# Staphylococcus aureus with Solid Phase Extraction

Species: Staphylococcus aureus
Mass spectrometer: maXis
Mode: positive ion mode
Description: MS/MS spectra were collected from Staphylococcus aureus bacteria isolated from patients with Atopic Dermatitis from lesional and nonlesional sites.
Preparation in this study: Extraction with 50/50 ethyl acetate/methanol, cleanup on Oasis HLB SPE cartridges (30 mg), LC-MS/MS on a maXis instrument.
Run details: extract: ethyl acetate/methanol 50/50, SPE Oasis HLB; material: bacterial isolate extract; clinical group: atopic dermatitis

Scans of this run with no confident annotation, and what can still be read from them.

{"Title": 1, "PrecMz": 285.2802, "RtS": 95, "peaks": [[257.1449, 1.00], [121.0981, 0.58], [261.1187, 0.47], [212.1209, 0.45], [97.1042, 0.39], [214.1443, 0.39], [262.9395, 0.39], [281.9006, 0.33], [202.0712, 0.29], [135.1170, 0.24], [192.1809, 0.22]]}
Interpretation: Tentative composition C18H37O2+. This scan alone may not settle the call. Some main peaks are unassigned, so the spectrum may be mixed.

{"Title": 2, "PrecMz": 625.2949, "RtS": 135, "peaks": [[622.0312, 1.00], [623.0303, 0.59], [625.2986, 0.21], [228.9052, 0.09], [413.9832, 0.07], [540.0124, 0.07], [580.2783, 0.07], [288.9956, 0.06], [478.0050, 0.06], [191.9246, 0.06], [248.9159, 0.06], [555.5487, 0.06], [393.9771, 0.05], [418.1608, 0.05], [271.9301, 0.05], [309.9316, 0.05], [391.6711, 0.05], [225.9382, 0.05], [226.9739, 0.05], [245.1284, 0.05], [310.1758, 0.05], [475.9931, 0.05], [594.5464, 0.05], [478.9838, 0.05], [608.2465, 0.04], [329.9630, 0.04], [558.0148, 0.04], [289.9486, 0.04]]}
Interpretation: The ion is C29H42N6NaO8+. Another ion of the same compound would help confirm this. Some main peaks are unassigned, so the spectrum may be mixed.

{"Title": 3, "PrecMz": 576.3453, "RtS": 163, "peaks": [[576.3481, 1.00, "C28H46N7O6+ precursor"], [251.1493, 0.51], [223.1533, 0.49], [211.1424, 0.43, "C11H19N2O2+"], [183.1485, 0.20, "C10H19N2O+"], [326.2014, 0.16, "C11H28N5O6+"], [110.0648, 0.15], [116.0681, 0.14], [461.2873, 0.12], [178.1310, 0.10], [439.2951, 0.10], [223.1130, 0.09], [252.1528, 0.08], [225.1638, 0.08], [180.0062, 0.07], [233.1287, 0.07, "C13H17N2O2+"], [327.1551, 0.06], [365.1707, 0.06, "C18H25N2O6+"], [462.2802, 0.06], [377.2001, 0.06], [311.1045, 0.06], [252.1763, 0.05], [554.2571, 0.05], [327.2242, 0.05], [306.9880, 0.05], [329.0754, 0.05], [315.2157, 0.05], [351.1104, 0.05]]}
Interpretation: C28H46N7O6+; most likely C28H45N7O6 as [M+H]+. No structure assigned. Likely class: Polypeptides. This scan alone may not settle the call.
Structure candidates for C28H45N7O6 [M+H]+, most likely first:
CC(C)CC(NC(=O)C1CCCN1C(=O)C(CC(C)C)NC(=O)C(N)Cc1cnc[nH]1)C(=O)N1CCCC1C(=O)O: 0.30
CCC(C)C(NC(=O)C1CCCN1C(=O)C(NC(=O)C(N)Cc1cnc[nH]1)C(C)CC)C(=O)N1CCCC1C(=O)O (in silico): 0.03
CCC(C)C(NC(=O)C(N)Cc1cnc[nH]1)C(=O)N1CCCC1C(=O)NC(CC(C)C)C(=O)N1CCCC1C(=O)O (in silico): 0.03
something else: 0.64

{"Title": 4, "PrecMz": 594.3236, "RtS": 203, "peaks": [[594.3210, 1.00, "C30H45N5NaO6+ precursor"], [481.2459, 0.35], [334.1686, 0.26], [435.2252, 0.15], [170.0613, 0.11, "C11H8NO+"], [285.1169, 0.10], [382.1581, 0.10, "C20H25NNaO5+"], [482.2552, 0.10], [256.1034, 0.09], [493.3407, 0.09], [249.0880, 0.09], [337.9995, 0.08], [306.2112, 0.08], [188.0725, 0.08], [349.1097, 0.08], [477.2908, 0.08], [325.0157, 0.08], [326.2159, 0.08], [365.1754, 0.08], [445.1653, 0.08], [251.1483, 0.07], [225.0868, 0.07], [215.1426, 0.07, "C15H19O+"], [240.1334, 0.07], [333.1930, 0.07], [335.1420, 0.06, "C16H24NaO6+"], [366.1118, 0.06, "C16H17N5NaO4+"], [499.2272, 0.06]]}
Interpretation: C30H45N5NaO6+; most likely C30H45N5O6 as [M+Na]+. No structure assigned. Another ion of the same compound would help confirm this.

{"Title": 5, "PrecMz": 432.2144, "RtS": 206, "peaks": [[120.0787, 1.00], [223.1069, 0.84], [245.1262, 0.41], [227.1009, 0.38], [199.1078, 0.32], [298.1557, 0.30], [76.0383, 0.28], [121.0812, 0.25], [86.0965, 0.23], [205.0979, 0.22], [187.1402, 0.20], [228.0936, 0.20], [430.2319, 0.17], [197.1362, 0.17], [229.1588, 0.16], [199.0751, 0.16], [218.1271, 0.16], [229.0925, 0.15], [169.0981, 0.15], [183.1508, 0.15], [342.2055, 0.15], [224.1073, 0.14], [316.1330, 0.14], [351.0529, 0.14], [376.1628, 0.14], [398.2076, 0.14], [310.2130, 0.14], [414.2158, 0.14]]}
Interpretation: Small ions: 86.0965 C5H12N+, 76.0383 C2H6NO2+.

{"Title": 6, "PrecMz": 213.1465, "RtS": 294, "peaks": [[195.1362, 1.00, "C12H19O2+ (loss of H2O)"], [95.0851, 0.28, "C7H11+"], [139.0686, 0.18], [149.1280, 0.15], [168.1426, 0.15], [93.0673, 0.14], [213.1432, 0.14], [109.0603, 0.14], [113.0200, 0.13], [153.0845, 0.12], [167.1450, 0.11], [177.1665, 0.11], [125.1019, 0.08], [109.1043, 0.07], [139.0480, 0.05]]}
Interpretation: C12H21O3+; most likely C12H20O3 as [M+H]+. No structure assigned.

{"Title": 7, "PrecMz": 590.2954, "RtS": 413, "peaks": [[311.2939, 1.00, "C20H39O2+"], [312.3003, 0.64], [510.3423, 0.51, "C25H52NO7S+ (loss of SO3)"], [590.2948, 0.49, "C25H52NO10S2+ precursor"], [531.2591, 0.37, "C23H47O9S2+ (loss of C2H5NO)"], [244.0813, 0.26], [324.0421, 0.16], [511.3552, 0.14], [511.3063, 0.13], [313.2935, 0.13, "C20H41S+"], [312.2686, 0.11], [311.2295, 0.08], [516.2099, 0.07], [588.3795, 0.06], [550.2264, 0.04]]}
Interpretation: Tentative composition C25H52NO10S2+.
Structure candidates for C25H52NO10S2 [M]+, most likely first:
CCCCCCCCCCCCCCCCCC(=O)OCC[N+](C)(CCOS(=O)(=O)O)CCOS(=O)(=O)O (in silico): 0.16
something else: 0.84

{"Title": 8, "PrecMz": 496.3342, "RtS": 414, "peaks": [[496.3320, 1.00, "C24H50NO7S+ precursor"], [230.0727, 0.48], [212.0600, 0.41, "C6H14NO5S+"], [132.1017, 0.25, "C6H14NO2+"], [311.2754, 0.13], [231.0742, 0.12], [423.1472, 0.11]]}
Interpretation: C24H50NO7S+; most likely C24H49NO7S as [M+H]+. No structure assigned. This scan alone may not settle the call.
Structure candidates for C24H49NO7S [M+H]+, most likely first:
CCCCCCCCCCCCCCCCCC(=O)OCCN(CCO)CCOS(=O)(=O)O (in silico): 0.15
something else: 0.85

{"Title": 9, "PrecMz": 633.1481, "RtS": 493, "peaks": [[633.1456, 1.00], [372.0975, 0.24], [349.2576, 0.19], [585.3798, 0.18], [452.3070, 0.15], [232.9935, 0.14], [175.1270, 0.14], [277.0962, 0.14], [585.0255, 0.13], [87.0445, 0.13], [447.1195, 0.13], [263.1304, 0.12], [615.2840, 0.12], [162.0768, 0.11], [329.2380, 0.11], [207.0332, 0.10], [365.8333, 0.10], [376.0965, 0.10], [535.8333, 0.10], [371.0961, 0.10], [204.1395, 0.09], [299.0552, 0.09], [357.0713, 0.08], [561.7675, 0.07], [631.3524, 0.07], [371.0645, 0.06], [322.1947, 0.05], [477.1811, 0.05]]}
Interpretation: Tentative composition C27H30NaO16+. This scan alone may not settle the call.

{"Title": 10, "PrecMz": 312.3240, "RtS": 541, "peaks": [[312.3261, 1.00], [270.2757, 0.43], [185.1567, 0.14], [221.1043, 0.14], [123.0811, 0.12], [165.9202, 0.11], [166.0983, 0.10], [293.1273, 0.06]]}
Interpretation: Tentative composition C20H42NO+. This scan alone may not settle the call.
